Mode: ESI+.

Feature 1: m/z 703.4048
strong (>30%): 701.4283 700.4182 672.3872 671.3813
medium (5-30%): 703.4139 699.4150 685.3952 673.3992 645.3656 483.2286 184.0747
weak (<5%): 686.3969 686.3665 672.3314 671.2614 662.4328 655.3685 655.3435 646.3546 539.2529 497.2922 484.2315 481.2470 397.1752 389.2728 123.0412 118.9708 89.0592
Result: Precursor loses H2O to 685.3952, CH4O to 671.3813. Observed at 971 s.

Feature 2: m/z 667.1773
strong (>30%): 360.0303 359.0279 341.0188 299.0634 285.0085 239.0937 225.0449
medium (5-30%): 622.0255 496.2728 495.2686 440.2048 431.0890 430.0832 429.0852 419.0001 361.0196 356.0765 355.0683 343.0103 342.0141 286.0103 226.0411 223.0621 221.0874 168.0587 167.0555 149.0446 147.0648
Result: Reads as siloxane background ion. (p = 0.95). Observed at 883 s.

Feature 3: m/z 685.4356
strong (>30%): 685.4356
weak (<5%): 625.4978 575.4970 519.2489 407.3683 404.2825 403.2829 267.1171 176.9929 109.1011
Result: Composition C42H63NaO4P+; not identified further. This ion alone may not settle the call. Observed at 910 s.

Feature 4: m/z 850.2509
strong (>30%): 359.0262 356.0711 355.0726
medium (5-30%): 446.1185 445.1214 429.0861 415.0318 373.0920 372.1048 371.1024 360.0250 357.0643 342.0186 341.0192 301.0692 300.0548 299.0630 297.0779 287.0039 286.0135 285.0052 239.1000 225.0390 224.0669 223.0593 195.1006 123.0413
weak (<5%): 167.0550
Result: Reads as siloxane background ion. (p = 0.95). Observed at 991 s.

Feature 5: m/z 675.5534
strong (>30%): 357.2767 [C24H37O2+]
medium (5-30%): 358.2812 339.2672 [C24H35O+] 321.2571 [C24H33+] 311.2714 [C23H35+] 275.2007 [C18H27O2+] 261.1841 [C17H25O2+] 247.1694 [C16H23O2+] 229.1945 [C17H25+] 229.1645 221.1542 [C14H21O2+] 215.1798 [C16H23+] 195.1361 149.1325 [C11H17+] 147.1160 [C11H15+] 135.1169 [C10H15+]
weak (<5%): 435.2874 322.2561 265.2538 263.1990 [C17H27O2+] 247.2503 203.1790 [C15H23+] 193.1203 189.1668 184.0762 175.1521 161.1310 123.1175
Result: Likely formula C42H74O6 ([M+H]+, ion C42H75O6+). Likely class: Steroids and steroid derivatives. (p = 0.86). Observed at 921 s.
Structure candidates for C42H74O6 [M+H]+, most likely first: CCCCCCC(O)CCCCCCCCCCC(=O)OC1CCC2(C)C(CCC3C2CC(O)C2(C)C(C(C)CCC(=O)O)CCC32)C1 (in silico) (8%) | CCCCCCC(O)CCCCCCCCCCC(=O)OC1CCC2(C)C(C1)CC(O)C1C2CCC2(C)C(C(C)CCC(=O)O)CCC12 (in silico) (6%) | other (86%)

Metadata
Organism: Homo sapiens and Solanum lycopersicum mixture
Mass spectrometer: maXis
Extract: 70/30 methanol/water, SPE Oasis HLB
Material: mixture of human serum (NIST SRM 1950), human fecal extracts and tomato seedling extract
Serum percent: 75
Study: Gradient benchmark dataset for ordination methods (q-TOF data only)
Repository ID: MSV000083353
